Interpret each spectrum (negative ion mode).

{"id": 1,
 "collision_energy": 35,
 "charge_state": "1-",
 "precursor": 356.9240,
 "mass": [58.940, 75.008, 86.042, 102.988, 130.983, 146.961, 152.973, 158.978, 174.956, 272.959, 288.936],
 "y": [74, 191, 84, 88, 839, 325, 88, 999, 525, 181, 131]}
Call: Likely inorganic or metal-containing ion. Estimated probability 0.80. Elutes at 33 s.

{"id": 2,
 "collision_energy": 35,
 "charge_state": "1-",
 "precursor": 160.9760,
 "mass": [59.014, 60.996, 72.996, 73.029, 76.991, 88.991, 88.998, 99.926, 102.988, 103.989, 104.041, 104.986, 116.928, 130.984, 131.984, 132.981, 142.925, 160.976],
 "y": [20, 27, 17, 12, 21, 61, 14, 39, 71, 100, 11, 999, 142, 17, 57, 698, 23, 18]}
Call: Likely inorganic or metal-containing ion. Estimated probability 0.80. Elutes at 31 s.

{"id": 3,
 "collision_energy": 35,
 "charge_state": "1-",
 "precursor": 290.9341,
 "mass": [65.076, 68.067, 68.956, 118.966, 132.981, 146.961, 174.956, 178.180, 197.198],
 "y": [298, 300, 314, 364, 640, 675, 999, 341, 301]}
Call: Likely inorganic or metal-containing ion. Estimated probability 0.65. Elutes at 32 s.

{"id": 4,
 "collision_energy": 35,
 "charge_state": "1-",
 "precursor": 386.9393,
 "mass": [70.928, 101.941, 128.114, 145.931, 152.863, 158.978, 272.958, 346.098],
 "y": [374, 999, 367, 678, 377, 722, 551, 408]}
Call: Likely inorganic or metal-containing ion. Estimated probability 0.65. Elutes at 32 s.

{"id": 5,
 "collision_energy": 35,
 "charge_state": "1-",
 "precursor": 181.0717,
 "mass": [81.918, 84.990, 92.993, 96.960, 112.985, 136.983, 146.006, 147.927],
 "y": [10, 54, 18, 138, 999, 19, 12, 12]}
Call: Best ion formula, uncertain: C6H13O6-. Some main peaks are unassigned, so the spectrum may be mixed. The spectrum may be mixed. Elutes at 33 s.

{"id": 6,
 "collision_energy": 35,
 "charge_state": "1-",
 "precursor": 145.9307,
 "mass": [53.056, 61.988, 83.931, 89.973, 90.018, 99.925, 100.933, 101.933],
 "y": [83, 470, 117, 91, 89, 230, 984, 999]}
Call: Likely inorganic or metal-containing ion. Estimated probability 0.80. Elutes at 32 s.

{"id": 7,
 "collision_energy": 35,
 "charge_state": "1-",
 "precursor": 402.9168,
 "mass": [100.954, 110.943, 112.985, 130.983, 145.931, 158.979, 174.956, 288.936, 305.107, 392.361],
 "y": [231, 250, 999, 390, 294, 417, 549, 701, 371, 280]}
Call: Likely inorganic or metal-containing ion. Estimated probability 0.65. Elutes at 32 s.

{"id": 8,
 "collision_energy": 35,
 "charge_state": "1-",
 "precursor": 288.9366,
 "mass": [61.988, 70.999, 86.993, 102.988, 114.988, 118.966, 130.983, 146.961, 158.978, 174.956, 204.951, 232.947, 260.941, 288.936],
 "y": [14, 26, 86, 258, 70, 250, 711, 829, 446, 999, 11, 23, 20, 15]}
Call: Likely inorganic or metal-containing ion. Estimated probability 0.80. Elutes at 30 s.

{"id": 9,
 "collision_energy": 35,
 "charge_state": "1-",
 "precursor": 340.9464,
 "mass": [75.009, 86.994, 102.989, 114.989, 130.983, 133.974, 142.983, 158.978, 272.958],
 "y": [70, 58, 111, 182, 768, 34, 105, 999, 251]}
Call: Likely inorganic or metal-containing ion. Estimated probability 0.80. Elutes at 32 s.

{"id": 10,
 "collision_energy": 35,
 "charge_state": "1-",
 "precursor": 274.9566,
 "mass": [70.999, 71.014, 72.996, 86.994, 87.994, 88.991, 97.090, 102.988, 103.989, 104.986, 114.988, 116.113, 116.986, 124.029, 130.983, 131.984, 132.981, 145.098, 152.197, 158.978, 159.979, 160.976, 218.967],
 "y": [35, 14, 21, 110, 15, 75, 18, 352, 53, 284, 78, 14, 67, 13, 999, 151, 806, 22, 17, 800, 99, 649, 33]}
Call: Likely inorganic or metal-containing ion. Estimated probability 0.80. Elutes at 31 s.

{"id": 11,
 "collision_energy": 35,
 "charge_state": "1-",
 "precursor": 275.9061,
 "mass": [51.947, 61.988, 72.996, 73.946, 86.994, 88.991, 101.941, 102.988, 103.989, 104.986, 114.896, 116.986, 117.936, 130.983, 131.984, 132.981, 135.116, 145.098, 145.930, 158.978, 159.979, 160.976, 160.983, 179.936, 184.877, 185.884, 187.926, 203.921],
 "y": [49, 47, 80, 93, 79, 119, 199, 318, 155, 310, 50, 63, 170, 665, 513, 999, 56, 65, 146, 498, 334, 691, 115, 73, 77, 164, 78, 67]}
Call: Likely inorganic or metal-containing ion. Estimated probability 0.80. Elutes at 31 s.

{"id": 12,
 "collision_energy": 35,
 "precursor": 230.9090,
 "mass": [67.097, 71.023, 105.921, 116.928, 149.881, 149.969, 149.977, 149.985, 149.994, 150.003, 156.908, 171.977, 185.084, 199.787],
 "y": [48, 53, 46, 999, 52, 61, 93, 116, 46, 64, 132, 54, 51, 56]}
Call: Likely inorganic or metal-containing ion. Estimated probability 0.80. Elutes at 31 s.

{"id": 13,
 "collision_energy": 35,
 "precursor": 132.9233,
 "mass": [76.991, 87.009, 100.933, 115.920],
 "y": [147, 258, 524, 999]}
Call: Likely inorganic or metal-containing ion. This scan alone may not settle the call. Estimated probability 0.78. Elutes at 33 s.

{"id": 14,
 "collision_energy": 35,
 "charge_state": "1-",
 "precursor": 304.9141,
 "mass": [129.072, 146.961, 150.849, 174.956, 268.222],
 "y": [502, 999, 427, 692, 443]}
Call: Likely inorganic or metal-containing ion. Estimated probability 0.65. Elutes at 32 s.

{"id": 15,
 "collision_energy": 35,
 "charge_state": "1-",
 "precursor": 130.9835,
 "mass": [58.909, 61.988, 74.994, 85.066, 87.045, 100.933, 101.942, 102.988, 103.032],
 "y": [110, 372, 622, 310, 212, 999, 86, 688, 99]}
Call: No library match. Formula: undetermined. Mass differences fit CO to 102.988. Elutes at 31 s.

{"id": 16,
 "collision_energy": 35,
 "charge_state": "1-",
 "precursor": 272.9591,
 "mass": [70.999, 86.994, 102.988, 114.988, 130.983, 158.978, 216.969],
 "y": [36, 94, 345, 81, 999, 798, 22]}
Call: Likely inorganic or metal-containing ion. Estimated probability 0.80. Elutes at 30 s.

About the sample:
Source: Homo sapiens
Acquired on: Thermo Fusion Tribrid Orbitrap
Treatment: none (non-IBD control)
Material: colon biopsy
Clinical group: non-IBD control
Run details: sample source: Biopsy; chromatography: Reversed phase; ACQUITY UPLC CSH C18 (100 x 1 mm, 1.7 um); factor: Control
Project: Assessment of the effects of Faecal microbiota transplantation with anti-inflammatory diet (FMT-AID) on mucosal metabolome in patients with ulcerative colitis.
